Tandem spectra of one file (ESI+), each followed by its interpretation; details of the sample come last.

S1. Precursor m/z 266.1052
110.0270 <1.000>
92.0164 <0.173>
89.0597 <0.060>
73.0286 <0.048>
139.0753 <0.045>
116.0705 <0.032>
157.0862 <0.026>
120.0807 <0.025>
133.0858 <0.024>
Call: Tentative composition C10H20NO5S+. RT = 1.4 min.
Assigned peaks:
73.0286 C3H5O2+
89.0597 C4H9O2+
92.0164 C2H6NOS+
110.0270 C2H8NO2S+
139.0753 C8H11O2+

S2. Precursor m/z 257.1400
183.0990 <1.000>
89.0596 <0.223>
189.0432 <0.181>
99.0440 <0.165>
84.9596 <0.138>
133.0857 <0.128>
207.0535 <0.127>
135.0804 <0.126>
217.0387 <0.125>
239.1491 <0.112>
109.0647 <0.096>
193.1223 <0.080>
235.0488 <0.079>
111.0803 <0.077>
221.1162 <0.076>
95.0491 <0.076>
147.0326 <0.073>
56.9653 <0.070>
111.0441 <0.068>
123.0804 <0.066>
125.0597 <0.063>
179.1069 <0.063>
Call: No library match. Formula: undetermined. Fragments with one fitting formula: 135.0804 C9H11O+, 133.0857 C6H13O3+, 125.0597 C7H9O2+, 123.0804 C8H11O+, 111.0803 C7H11O+, 111.0441 C6H7O2+, 109.0647 C7H9O+, 99.0440 C5H7O2+, 95.0491 C6H7O+, 89.0596 C4H9O2+. Often a marker: 89.0596 (polyethylene glycol unit); isomers are possible. RT = 1.5 min

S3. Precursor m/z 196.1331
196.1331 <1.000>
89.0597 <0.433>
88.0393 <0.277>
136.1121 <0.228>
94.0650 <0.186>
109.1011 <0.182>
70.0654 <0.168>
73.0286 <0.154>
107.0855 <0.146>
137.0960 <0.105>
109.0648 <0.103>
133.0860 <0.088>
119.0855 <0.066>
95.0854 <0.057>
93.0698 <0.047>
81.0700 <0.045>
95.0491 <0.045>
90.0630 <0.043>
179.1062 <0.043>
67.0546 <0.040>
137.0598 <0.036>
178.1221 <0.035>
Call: Tentative composition C11H18NO2+. RT = 1.5 min.
Assigned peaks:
67.0546 C5H7+
70.0654 C4H8N+
73.0286 C3H5O2+
81.0700 C6H9+
88.0393 C3H6NO2+
93.0698 C7H9+
94.0650 C6H8N+
95.0491 C6H7O+
95.0854 C7H11+
107.0855 C8H11+ loss of C3H7NO2
109.0648 C7H9O+ loss of C4H9NO
109.1011 C8H13+ loss of C3H5NO2
119.0855 C9H11+ loss of C2H7NO2
136.1121 C9H14N+ loss of C2H4O2
137.0598 C8H9O2+ loss of C3H9N
137.0960 C9H13O+ loss of C2H5NO
178.1221 C11H16NO+ loss of H2O
179.1062 C11H15O2+ loss of NH3
196.1331 C11H18NO2+ precursor

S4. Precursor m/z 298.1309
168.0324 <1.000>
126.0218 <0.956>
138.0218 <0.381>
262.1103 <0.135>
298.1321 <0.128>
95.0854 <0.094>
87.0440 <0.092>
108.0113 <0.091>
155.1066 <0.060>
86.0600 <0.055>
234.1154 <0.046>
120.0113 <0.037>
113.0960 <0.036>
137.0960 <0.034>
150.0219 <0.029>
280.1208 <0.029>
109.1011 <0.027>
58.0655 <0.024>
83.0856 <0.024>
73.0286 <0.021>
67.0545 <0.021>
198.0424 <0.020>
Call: Likely formula C11H23NO6S ([M+H]+, ion C11H24NO6S+). RT = 1.7 min.
Assigned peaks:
86.0600 C4H8NO+
87.0440 C4H7O2+
95.0854 C7H11+
108.0113 C2H6NO2S+
126.0218 C2H8NO3S+
138.0218 C3H8NO3S+
155.1066 C9H15O2+
168.0324 C4H10NO4S+
234.1154 C10H20NO3S+ loss of CH2O2 + H2O
262.1103 C11H20NO4S+ loss of 2 H2O
298.1321 C11H24NO6S+ precursor

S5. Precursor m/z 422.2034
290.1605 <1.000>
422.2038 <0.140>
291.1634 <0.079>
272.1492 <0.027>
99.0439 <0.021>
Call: Tentative composition C18H32NO10+. This scan alone may not settle the call. RT = 2.1 min.
Assigned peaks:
290.1605 C13H24NO6+
422.2038 C18H32NO10+ precursor

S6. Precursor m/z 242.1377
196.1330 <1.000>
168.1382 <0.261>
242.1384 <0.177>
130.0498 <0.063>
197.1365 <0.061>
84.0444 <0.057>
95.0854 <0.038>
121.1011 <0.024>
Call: Likely formula C12H19NO4 ([M+H]+, ion C12H20NO4+). RT = 2.5 min.
Assigned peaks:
84.0444 C4H6NO+
130.0498 C5H8NO3+
168.1382 C10H18NO+ loss of C2H2O3
196.1330 C11H18NO2+ loss of CH2O2
242.1384 C12H20NO4+ precursor

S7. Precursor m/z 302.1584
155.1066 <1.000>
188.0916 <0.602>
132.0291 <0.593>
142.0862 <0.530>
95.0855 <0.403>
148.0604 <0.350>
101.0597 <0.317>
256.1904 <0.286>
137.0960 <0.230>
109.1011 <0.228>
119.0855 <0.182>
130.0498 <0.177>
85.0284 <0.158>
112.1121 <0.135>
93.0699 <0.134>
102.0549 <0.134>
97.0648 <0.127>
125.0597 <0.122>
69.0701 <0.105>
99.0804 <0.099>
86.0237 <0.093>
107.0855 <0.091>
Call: Likely formula C14H23NO6 ([M+H]+, ion C14H24NO6+). Likely class: Carboxylic acids and derivatives. RT = 2.5 min.
Assigned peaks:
69.0701 C5H9+
85.0284 C4H5O2+
86.0237 C3H4NO2+
93.0699 C7H9+
95.0855 C7H11+
97.0648 C6H9O+
99.0804 C6H11O+
101.0597 C5H9O2+
102.0549 C4H8NO2+
107.0855 C8H11+
109.1011 C8H13+
112.1121 C7H14N+
119.0855 C9H11+
125.0597 C7H9O2+
130.0498 C5H8NO3+
132.0291 C4H6NO4+
137.0960 C9H13O+
142.0862 C7H12NO2+
148.0604 C5H10NO4+
155.1066 C9H15O2+
188.0916 C8H14NO4+

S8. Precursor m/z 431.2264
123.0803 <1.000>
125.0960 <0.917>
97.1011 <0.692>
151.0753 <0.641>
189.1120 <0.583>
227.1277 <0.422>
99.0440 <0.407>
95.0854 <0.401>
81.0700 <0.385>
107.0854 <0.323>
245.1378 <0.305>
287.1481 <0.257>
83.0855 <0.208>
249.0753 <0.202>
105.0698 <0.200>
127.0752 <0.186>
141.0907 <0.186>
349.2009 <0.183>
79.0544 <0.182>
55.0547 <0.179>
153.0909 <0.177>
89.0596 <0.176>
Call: Tentative composition C21H35O9+. RT = 2.8 min.
Assigned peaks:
55.0547 C4H7+
79.0544 C6H7+
81.0700 C6H9+
83.0855 C6H11+
89.0596 C4H9O2+
95.0854 C7H11+
97.1011 C7H13+
99.0440 C5H7O2+
105.0698 C8H9+
107.0854 C8H11+
123.0803 C8H11O+
125.0960 C8H13O+
127.0752 C7H11O2+
141.0907 C8H13O2+
151.0753 C9H11O2+
153.0909 C9H13O2+
189.1120 C9H17O4+
227.1277 C12H19O4+
245.1378 C12H21O5+
287.1481 C14H23O6+
349.2009 C20H29O5+ loss of CH6O4

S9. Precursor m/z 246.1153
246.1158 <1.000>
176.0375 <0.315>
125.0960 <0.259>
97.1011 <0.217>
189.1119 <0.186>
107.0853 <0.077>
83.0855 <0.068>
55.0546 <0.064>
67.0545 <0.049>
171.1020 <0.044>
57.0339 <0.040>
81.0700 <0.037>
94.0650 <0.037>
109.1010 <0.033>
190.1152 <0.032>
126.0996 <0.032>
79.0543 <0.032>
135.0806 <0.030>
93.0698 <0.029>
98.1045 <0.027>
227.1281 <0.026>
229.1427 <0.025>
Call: Tentative composition C11H20NO3S+. RT = 2.9 min.
Assigned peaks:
55.0546 C4H7+
57.0339 C3H5O+
67.0545 C5H7+
79.0543 C6H7+
81.0700 C6H9+
83.0855 C6H11+
93.0698 C7H9+
94.0650 C6H8N+
97.1011 C7H13+
107.0853 C8H11+
109.1010 C8H13+
125.0960 C8H13O+
135.0806 C9H11O+
171.1020 C9H15O3+ loss of C2H5NS
176.0375 C6H10NO3S+ loss of C5H10
246.1158 C11H20NO3S+ precursor

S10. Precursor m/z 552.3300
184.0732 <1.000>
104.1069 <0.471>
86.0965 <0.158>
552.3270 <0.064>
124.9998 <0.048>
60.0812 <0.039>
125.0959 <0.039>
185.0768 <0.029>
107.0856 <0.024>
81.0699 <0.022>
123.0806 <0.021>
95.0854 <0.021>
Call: A weak lead: PC 18:1;O, C26H50NO9P, [M+H]+. RT = 3.1 min.
Assigned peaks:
86.0965 C5H12N+
104.1069 C5H14NO+
124.9998 C2H6O4P+
184.0732 C5H15NO4P+
552.3270 C26H51NO9P+ precursor

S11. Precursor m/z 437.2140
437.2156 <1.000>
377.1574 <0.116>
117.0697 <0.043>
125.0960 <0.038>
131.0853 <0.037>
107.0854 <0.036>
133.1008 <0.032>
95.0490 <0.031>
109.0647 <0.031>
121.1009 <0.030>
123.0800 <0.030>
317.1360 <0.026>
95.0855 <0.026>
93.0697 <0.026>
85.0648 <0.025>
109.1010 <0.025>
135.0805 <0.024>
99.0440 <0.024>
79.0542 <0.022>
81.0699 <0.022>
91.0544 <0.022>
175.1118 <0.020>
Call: Likely formula C21H34O8 ([M+Na]+, ion C21H34NaO8+). RT = 3.1 min.
Assigned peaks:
79.0542 C6H7+
81.0699 C6H9+
85.0648 C5H9O+
91.0544 C7H7+
93.0697 C7H9+
95.0490 C6H7O+
95.0855 C7H11+
99.0440 C5H7O2+
107.0854 C8H11+
109.0647 C7H9O+
109.1010 C8H13+
117.0697 C9H9+
121.1009 C9H13+
123.0800 C8H11O+
125.0960 C8H13O+
131.0853 C10H11+
133.1008 C10H13+
135.0805 C9H11O+
175.1118 C12H15O+
317.1360 C16H22NaO5+
377.1574 C18H26NaO7+ loss of C3H8O
437.2156 C21H34NaO8+ precursor

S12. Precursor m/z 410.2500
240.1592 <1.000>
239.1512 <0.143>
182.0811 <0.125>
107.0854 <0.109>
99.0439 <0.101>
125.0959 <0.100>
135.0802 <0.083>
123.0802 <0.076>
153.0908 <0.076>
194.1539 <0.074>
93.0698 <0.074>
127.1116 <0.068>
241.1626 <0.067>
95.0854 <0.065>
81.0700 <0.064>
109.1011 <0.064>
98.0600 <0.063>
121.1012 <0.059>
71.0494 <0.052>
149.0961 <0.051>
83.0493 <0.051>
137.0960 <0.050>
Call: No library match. Formula: undetermined. Fragments with one fitting formula: 149.0961 C10H13O+, 135.0802 C9H11O+, 127.1116 C8H15O+, 125.0959 C8H13O+, 123.0802 C8H11O+, 121.1012 C9H13+, 109.1011 C8H13+, 107.0854 C8H11+, 99.0439 C5H7O2+, 98.0600 C5H8NO+, 95.0854 C7H11+, 93.0698 C7H9+, 83.0493 C5H7O+, 81.0700 C6H9+, 71.0494 C4H7O+. RT = 3.3 min

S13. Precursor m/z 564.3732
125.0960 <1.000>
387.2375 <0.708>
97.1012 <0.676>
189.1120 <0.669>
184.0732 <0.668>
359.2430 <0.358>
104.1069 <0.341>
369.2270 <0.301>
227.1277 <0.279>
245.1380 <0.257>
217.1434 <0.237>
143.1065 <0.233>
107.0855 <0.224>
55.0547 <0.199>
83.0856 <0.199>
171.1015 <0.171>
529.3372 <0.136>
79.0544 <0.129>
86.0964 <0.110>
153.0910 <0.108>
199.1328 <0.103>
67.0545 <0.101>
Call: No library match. Tentative formulas, best first: C28H54NO10+, score 0.66. If C28H54NO10+: assigned ions: 529.3372 C28H49O9+, 387.2375 C20H35O7+, 359.2430 C19H35O6+, 245.1380 C12H21O5+, 227.1277 C12H19O4+, 217.1434 C11H21O4+, 199.1328 C11H19O3+, 189.1120 C9H17O4+, 171.1015 C9H15O3+, 153.0910 C9H13O2+, 143.1065 C8H15O2+, 125.0960 C8H13O+, 107.0855 C8H11+, 97.1012 C7H13+, 83.0856 C6H11+, 79.0544 C6H7+, 67.0545 C5H7+, 55.0547 C4H7+. Neutral losses: H2O + NH3 to 529.3372. RT = 3.7 min

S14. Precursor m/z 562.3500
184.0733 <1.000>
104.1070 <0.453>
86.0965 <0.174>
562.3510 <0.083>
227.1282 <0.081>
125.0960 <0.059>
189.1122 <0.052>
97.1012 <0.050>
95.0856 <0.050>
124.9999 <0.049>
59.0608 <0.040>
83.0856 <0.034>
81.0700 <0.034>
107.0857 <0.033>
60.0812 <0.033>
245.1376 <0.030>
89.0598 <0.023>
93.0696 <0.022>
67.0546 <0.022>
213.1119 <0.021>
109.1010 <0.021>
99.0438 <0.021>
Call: Likely the lipid PC 20:2 (C28H52NO8P, [M+H]+). RT = 4.1 min.
Assigned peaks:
86.0965 C5H12N+
95.0856 C7H11+
97.1012 C7H13+
104.1070 C5H14NO+
124.9999 C2H6O4P+
125.0960 C8H13O+
184.0733 C5H15NO4P+
189.1122 C9H17O4+
227.1282 C12H19O4+
562.3510 C28H53NO8P+ precursor

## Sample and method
Source given for the study: environmental samples
MS platform: Q Exactive
Preparation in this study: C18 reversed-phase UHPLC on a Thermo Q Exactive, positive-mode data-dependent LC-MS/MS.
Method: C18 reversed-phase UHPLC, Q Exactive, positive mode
Dataset: EMP 500 Metabolomics
